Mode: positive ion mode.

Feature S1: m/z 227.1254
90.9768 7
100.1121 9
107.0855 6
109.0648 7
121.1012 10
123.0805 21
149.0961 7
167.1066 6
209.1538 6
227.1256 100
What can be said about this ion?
Ion formula probably C10H20NaO4+. (p = 0.64). RT 7.3 min.
Peak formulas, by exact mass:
  227.1256 precursor
  167.1066 C10H15O2+ (H5NaO2 lost)
  149.0961 C10H13O+ (H7NaO3 lost)
  121.1012 C9H13+ (CH7NaO4 lost)
  109.0648 C7H9O+ (C3H11NaO3 lost)
  107.0855 C8H11+ (C2H9NaO4 lost)

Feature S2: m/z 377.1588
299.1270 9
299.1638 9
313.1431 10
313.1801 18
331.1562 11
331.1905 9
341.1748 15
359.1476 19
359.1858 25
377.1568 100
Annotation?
Neutral losses: H2O to 359.1476, CH2O2 + H2O to 313.1431. No confident formula. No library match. RT 7.3 min.

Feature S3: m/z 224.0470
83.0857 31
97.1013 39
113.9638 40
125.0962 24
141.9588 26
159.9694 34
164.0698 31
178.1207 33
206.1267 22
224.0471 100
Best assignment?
No confident formula. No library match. RT 7.0 min.

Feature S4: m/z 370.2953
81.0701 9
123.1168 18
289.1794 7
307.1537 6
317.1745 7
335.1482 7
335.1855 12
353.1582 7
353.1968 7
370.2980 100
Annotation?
Small ions: 123.1168 C9H15+, 81.0701 C6H9+. No confident formula. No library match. RT 7.7 min.

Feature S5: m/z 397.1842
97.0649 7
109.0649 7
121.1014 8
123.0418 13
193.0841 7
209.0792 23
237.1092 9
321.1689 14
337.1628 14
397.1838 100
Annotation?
Likely formula C18H30O8 ([M+Na]+, ion C18H30NaO8+). This scan alone may not settle the call. (p = 0.77). RT 7.7 min.
Peak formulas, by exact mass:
  397.1838 precursor
  337.1628 C16H26NaO6+ (C2H4O2 lost)
  321.1689 C18H25O5+ (H5NaO3 lost)
  237.1092 C11H18NaO4+ (C7H12O4 lost)
  209.0792 C9H14NaO4+ (C9H16O4 lost)
  193.0841 C9H14NaO3+
  123.0418 C5H8NaO2+
  121.1014 C9H13+
  109.0649 C7H9O+
  97.0649 C6H9O+

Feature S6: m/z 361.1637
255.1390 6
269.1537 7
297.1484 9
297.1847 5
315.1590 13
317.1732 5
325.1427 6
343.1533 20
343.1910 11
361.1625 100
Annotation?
Neutral losses: H2O to 343.1533, 2 H2O to 325.1427, CH2O2 to 315.1590, CH2O2 + H2O to 297.1484. No confident formula. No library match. RT 7.3 min.

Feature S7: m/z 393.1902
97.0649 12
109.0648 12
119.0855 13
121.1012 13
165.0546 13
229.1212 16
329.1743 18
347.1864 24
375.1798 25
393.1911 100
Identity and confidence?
Likely formula C21H28O7 ([M+H]+, ion C21H29O7+). Likely class: Prenol lipids. (p = 0.82). RT 8.0 min.
Peak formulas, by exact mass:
  393.1911 precursor
  375.1798 C21H27O6+ (H2O lost)
  347.1864 C20H27O5+ (CH2O2 lost)
  329.1743 C20H25O4+ (CH2O2 + H2O lost)
  165.0546 C9H9O3+
  121.1012 C9H13+
  119.0855 C9H11+
  109.0648 C7H9O+
  97.0649 C6H9O+

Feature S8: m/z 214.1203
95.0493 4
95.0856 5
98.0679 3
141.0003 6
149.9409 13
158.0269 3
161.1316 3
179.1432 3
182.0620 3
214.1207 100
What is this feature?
Ion formula C12H17NNaO+; adduct and structure open. This ion alone may not settle the call. RT 7.8 min.

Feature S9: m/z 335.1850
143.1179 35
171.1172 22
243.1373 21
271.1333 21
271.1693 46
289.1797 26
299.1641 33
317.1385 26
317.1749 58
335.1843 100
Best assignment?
Neutral losses: H2O to 317.1749, 2 H2O to 299.1641, CH2O2 to 289.1797, CH2O2 + H2O to 271.1693. Small ions: 171.1172 C13H15+, 143.1179 C7H15N2O+. No confident formula. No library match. RT 7.7 min.

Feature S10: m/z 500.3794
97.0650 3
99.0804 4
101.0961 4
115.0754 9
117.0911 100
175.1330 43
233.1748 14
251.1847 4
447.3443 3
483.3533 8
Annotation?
[M+NH4]+ of C24H50O9, probably PPG (8), CC(O)COC(C)COC(C)COC(C)COC(C)COC(C)COC(C)COC(C)CO. Likely class: Organooxygen compounds. (p = 0.77). RT 7.7 min.
Peak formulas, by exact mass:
  483.3533 C24H51O9+ (NH3 lost)
  233.1748 C12H25O4+
  175.1330 C9H19O3+
  117.0911 C6H13O2+
  115.0754 C6H11O2+
  101.0961 C6H13O+
  99.0804 C6H11O+
Ranked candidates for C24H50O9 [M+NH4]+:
  0.77 PPG (8), CC(O)COC(C)COC(C)COC(C)COC(C)COC(C)COC(C)COC(C)CO
  0.05 OCCCOCCCOCCCOCCCOCCCOCCCOCCCOCCCO
  0.04 CC(O)COC(C)COC(C)COC(C)COCC(C)OCC(C)OCC(C)OCC(C)O
  0.14 not listed

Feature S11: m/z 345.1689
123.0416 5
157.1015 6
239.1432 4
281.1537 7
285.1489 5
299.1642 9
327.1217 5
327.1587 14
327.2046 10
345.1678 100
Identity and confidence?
Ion formula probably C20H25O5+. (p = 0.57). RT 7.3 min.
Peak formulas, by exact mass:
  345.1678 precursor
  327.1587 C20H23O4+ (H2O lost)
  299.1642 C19H23O3+ (CH2O2 lost)
  285.1489 C18H21O3+ (C2H4O2 lost)
  281.1537 C19H21O2+ (CH2O2 + H2O lost)
  239.1432 C17H19O+ (C3H6O4 lost)
  157.1015 C12H13+ (C8H12O5 lost)

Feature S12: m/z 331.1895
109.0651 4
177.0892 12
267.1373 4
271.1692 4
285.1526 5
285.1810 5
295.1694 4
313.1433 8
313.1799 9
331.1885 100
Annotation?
Neutral losses: H2O to 313.1799, 2 H2O to 295.1694, C2H4O2 to 271.1692. Small ions: 109.0651 C7H9O+. No confident formula. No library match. RT 7.9 min.

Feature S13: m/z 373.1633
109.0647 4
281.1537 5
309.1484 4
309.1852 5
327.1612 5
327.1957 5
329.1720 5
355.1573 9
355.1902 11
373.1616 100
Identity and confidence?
Ion formula probably C19H26NaO6+. This ion alone may not settle the call. (p = 0.65). RT 7.5 min.
Peak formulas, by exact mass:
  373.1616 precursor
  329.1720 C18H26NaO4+ (CO2 lost)
  281.1537 C19H21O2+ (H5NaO4 lost)
  109.0647 C7H9O+

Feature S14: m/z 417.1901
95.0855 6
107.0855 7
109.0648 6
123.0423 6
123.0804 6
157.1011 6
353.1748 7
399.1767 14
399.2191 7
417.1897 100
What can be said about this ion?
Ion formula probably C23H29O7+. This scan alone may not settle the call. (p = 0.86). RT 7.4 min.
Peak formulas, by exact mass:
  417.1897 precursor
  353.1748 C22H25O4+ (CH2O2 + H2O lost)
  157.1011 C12H13+
  109.0648 C7H9O+
  107.0855 C8H11+
  95.0855 C7H11+

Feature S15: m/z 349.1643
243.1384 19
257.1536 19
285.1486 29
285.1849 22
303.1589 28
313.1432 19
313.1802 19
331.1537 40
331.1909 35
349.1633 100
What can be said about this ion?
Likely formula C19H24O6 ([M+H]+, ion C19H25O6+). (p = 0.87). RT 7.5 min.
Peak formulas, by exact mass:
  349.1633 precursor
  331.1537 C19H23O5+ (H2O lost)
  313.1432 C19H21O4+ (2 H2O lost)
  303.1589 C18H23O4+ (CH2O2 lost)
  285.1486 C18H21O3+ (CH2O2 + H2O lost)
  257.1536 C17H21O2+ (C2H4O4 lost)
  243.1384 C16H19O2+ (C3H6O4 lost)

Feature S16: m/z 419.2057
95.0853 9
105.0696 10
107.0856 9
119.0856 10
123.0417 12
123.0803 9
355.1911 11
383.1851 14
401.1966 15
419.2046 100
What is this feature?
Ion formula C23H31O7+; adduct and structure open. This scan alone may not settle the call. (p = 0.95). RT 7.6 min.
Peak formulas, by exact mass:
  419.2046 precursor
  401.1966 C23H29O6+ (H2O lost)
  383.1851 C23H27O5+ (2 H2O lost)
  355.1911 C22H27O4+ (CH2O2 + H2O lost)
  119.0856 C9H11+
  107.0856 C8H11+
  105.0696 C8H9+
  95.0853 C7H11+

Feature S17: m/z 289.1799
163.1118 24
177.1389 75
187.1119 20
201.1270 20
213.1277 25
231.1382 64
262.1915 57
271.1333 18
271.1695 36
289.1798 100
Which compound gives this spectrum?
Ion formula C18H25O3+; adduct and structure open. (p = 0.97). RT 7.3 min.
Peak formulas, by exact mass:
  289.1798 precursor
  271.1695 C18H23O2+ (H2O lost)
  231.1382 C15H19O2+ (C3H6O lost)
  213.1277 C15H17O+ (C3H8O2 lost)
  201.1270 C14H17O+ (C4H8O2 lost)
  187.1119 C13H15O+ (C5H10O2 lost)
  163.1118 C11H15O+ (C7H10O2 lost)

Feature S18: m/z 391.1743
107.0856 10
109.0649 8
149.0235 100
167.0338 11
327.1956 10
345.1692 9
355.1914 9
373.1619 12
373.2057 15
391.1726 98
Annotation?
Tentative formulas, best first: C21H27O7+ (score 0.61, explains 80%). If right, neutral C21H26O7, [M+H]+. If C21H27O7+: fragment formulas: 345.1692 C20H25O5+, 167.0338 C8H7O4+, 149.0235 C8H5O3+, 109.0649 C7H9O+, 107.0856 C8H11+. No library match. RT 7.6 min.

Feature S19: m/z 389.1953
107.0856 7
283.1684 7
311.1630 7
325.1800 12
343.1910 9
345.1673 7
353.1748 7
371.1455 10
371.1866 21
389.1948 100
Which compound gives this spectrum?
Likely formula C22H28O6 ([M+H]+, ion C22H29O6+). (p = 0.77). RT 7.5 min.
Peak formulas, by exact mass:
  389.1948 precursor
  353.1748 C22H25O4+ (2 H2O lost)
  343.1910 C21H27O4+ (CH2O2 lost)
  325.1800 C21H25O3+ (CH2O2 + H2O lost)
  107.0856 C8H11+

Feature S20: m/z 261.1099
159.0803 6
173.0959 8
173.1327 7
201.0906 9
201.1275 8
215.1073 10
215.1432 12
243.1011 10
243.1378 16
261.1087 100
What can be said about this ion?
Likely formula C13H18O4 ([M+Na]+, ion C13H18NaO4+). (p = 0.88). RT 7.4 min.
Peak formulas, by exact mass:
  261.1087 precursor
  201.0906 C13H13O2+ (H5NaO2 lost)
  173.0959 C12H13O+ (CH5NaO3 lost)
  159.0803 C11H11O+ (C2H7NaO3 lost)

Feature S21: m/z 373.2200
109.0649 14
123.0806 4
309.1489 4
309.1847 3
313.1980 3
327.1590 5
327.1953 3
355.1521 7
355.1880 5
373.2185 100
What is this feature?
Likely formula C17H34O7 ([M+Na]+, ion C17H34NaO7+). This ion alone may not settle the call. (p = 0.83). RT 7.2 min.
Peak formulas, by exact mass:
  373.2185 precursor
  313.1980 C15H30NaO5+ (C2H4O2 lost)
  109.0649 C7H9O+

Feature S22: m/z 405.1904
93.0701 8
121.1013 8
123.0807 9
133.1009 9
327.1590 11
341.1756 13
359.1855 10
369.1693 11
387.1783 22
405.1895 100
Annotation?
Likely formula C22H28O7 ([M+H]+, ion C22H29O7+). (p = 0.86). RT 7.2 min.
Peak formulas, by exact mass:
  405.1895 precursor
  369.1693 C22H25O5+ (2 H2O lost)
  359.1855 C21H27O5+ (CH2O2 lost)
  341.1756 C21H25O4+ (CH2O2 + H2O lost)
  327.1590 C20H23O4+ (C2H6O3 lost)
  133.1009 C10H13+
  121.1013 C9H13+
  93.0701 C7H9+

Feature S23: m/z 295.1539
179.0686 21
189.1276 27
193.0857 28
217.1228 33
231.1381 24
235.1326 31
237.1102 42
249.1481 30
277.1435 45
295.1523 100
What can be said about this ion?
Neutral losses: H2O to 277.1435, CH2O2 to 249.1481, C2H4O2 to 235.1326, CH2O2 + H2O to 231.1381. No confident formula. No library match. RT 7.5 min.

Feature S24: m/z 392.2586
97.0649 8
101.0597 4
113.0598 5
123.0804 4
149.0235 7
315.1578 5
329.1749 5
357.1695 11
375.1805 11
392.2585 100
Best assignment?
Small ions: 113.0598 C6H9O2+, 101.0597 C5H9O2+, 97.0649 C6H9O+. No confident formula. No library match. RT 7.9 min.

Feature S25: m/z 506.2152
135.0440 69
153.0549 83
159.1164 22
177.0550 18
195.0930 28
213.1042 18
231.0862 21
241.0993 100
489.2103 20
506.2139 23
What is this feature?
Small ions: 153.0549 C8H9O3+. No confident formula. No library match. RT 7.3 min.

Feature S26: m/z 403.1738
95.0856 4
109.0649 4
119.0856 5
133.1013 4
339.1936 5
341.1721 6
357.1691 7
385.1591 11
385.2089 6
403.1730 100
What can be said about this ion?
Ion formula probably C20H28NaO7+. This scan alone may not settle the call. (p = 0.82). RT 7.1 min.
Peak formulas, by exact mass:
  403.1730 precursor
  341.1721 C19H26NaO4+ (CH2O3 lost)
  133.1013 C10H13+
  119.0856 C9H11+
  109.0649 C7H9O+
  95.0856 C7H11+

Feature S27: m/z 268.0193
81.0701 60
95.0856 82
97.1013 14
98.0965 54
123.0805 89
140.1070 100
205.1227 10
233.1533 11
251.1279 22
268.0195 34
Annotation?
No confident formula. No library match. RT 7.7 min.

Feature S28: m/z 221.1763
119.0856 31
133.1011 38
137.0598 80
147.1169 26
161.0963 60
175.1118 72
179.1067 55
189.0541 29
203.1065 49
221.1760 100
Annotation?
Small ions: 147.1169 C11H15+. No confident formula. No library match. RT 7.2 min.

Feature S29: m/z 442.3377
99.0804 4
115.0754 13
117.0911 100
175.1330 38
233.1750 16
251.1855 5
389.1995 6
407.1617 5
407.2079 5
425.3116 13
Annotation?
[M+NH4]+ of C21H44O8, probably PPG (7), CC(O)COC(C)COC(C)COC(C)COC(C)COC(C)COC(C)CO. Likely class: Organooxygen compounds. (p = 0.73). RT 7.1 min.
Peak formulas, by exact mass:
  425.3116 C21H45O8+ (NH3 lost)
  251.1855 C12H27O5+ (C9H21NO3 lost)
  233.1750 C12H25O4+
  175.1330 C9H19O3+
  117.0911 C6H13O2+
  115.0754 C6H11O2+
  99.0804 C6H11O+
Ranked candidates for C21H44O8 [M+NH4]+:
  0.73 PPG (7), CC(O)COC(C)COC(C)COC(C)COC(C)COC(C)COC(C)CO
  0.04 CC(O)COCC(C)OCC(C)OCC(C)OCC(C)OCC(C)OCC(C)O
  0.23 not listed

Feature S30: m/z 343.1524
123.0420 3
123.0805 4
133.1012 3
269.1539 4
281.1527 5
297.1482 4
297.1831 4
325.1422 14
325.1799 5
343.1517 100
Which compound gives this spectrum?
Likely formula C18H24O5 ([M+Na]+, ion C18H24NaO5+). This ion alone may not settle the call. (p = 0.76). RT 7.6 min.
Peak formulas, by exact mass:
  343.1517 precursor
  325.1422 C18H22NaO4+ (H2O lost)
  269.1539 C18H21O2+ (H3NaO3 lost)
  133.1012 C10H13+
  123.0420 C5H8NaO2+

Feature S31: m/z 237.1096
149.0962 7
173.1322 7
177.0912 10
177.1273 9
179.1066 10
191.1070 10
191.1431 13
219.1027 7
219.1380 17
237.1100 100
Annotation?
Ion formula probably C11H18NaO4+. (p = 0.55). RT 7.5 min.
Peak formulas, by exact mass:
  237.1100 precursor
  179.1066 C11H15O2+ (H3NaO2 lost)
  177.0912 C11H13O2+ (H5NaO2 lost)
  149.0962 C10H13O+ (CH5NaO3 lost)

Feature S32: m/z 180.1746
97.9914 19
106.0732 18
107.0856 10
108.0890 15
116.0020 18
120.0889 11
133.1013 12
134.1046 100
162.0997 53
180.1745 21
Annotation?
Ion formula probably C12H22N+. May be an in-source fragment. RT 7.4 min.

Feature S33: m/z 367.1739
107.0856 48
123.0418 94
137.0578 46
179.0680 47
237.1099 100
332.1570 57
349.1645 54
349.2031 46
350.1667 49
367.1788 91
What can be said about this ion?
Ion formula probably C19H27O7+. This scan alone may not settle the call. (p = 0.89). RT 7.6 min.
Peak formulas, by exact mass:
  367.1788 precursor
  349.1645 C19H25O6+ (H2O lost)
  107.0856 C8H11+

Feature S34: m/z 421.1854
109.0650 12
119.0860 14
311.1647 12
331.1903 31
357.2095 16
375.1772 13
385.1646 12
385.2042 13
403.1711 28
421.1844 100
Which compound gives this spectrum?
Ion formula probably C22H29O8+. (p = 0.81). RT 7.2 min.
Peak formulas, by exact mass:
  421.1844 precursor
  385.1646 C22H25O6+ (2 H2O lost)
  331.1903 C20H27O4+ (C2H2O4 lost)
  311.1647 C20H23O3+ (C2H6O5 lost)
  119.0860 C9H11+
  109.0650 C7H9O+

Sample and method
Source given for the study: environmental samples
MS platform: Q Exactive
Material: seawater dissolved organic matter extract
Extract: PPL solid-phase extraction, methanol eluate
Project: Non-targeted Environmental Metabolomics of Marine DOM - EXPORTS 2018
